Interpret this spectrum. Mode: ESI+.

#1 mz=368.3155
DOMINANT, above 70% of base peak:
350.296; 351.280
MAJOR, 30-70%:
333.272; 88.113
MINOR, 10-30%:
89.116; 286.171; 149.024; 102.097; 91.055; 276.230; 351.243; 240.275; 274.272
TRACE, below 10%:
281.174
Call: Ion formula probably C22H42NO3+. RT 1.3 min.

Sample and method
Organism: Homo sapiens
Sample metadata: genotype: PNPLA3 knockdown (shRNA); medium: delipidated serum DMEM; strain: HuH-7_Lok; dose: 200 µM oleate for 24 h; treatment: BSA-oleate; material: HuH-7_Lok liver cell line cells
Study: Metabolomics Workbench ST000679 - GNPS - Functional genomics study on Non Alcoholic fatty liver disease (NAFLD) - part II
Tags: Metabolomics Workbench, ST000679, MS analysis
